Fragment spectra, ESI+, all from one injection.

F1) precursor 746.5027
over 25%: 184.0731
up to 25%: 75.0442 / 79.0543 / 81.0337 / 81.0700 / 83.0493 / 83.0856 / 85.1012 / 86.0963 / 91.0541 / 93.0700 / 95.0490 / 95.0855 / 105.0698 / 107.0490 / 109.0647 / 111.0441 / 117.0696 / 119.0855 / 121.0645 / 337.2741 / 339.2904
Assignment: Small ions: 119.0855 C9H11+, 117.0696 C9H9+, 105.0698 C8H9+, 95.0855 C7H11+, 93.0700 C7H9+, 91.0541 C7H7+, 86.0963 C5H12N+, 85.1012 C6H13+, 83.0856 C6H11+, 81.0700 C6H9+, 81.0337 C5H5O+, 79.0543 C6H7+, 75.0442 C3H7O2+. No confident formula. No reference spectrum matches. RT = 520 s

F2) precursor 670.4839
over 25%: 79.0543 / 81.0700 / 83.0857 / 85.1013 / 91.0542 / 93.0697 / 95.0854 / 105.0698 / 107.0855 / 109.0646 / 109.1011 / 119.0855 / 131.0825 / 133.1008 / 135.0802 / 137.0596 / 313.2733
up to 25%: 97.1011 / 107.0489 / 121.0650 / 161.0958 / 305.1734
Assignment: Small ions: 133.1008 C10H13+, 121.0650 C8H9O+, 119.0855 C9H11+, 109.1011 C8H13+, 107.0855 C8H11+, 105.0698 C8H9+, 97.1011 C7H13+, 95.0854 C7H11+, 93.0697 C7H9+, 91.0542 C7H7+, 85.1013 C6H13+, 83.0857 C6H11+, 81.0700 C6H9+, 79.0543 C6H7+. Tentative formulas, best first: C37H69NO7P+ (96% of fragment height). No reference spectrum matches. RT = 521 s

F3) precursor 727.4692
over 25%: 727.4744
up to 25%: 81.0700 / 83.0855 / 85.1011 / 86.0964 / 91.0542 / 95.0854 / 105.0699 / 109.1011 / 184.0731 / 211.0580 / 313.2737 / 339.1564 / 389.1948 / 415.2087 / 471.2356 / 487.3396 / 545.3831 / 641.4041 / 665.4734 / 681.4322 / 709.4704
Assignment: Small ions: 109.1011 C8H13+, 105.0699 C8H9+, 95.0854 C7H11+, 91.0542 C7H7+, 86.0964 C5H12N+, 85.1011 C6H13+, 83.0855 C6H11+, 81.0700 C6H9+. No confident formula. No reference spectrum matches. RT = 522 s

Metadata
Sample origin: Tunicata
Instrument: 6545 Q-TOF LC/MS
Preparation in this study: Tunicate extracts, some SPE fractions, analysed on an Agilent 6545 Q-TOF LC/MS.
Study design: Tunicates (mainly Didemnum and Lissoclinum) were collected in 2018 and extracted for LC-MS/MS natural product profiling. The runs are specimen extracts, fractions and blanks.
Material: tunicate
Method: Agilent 6545 Q-TOF LC/MS
Data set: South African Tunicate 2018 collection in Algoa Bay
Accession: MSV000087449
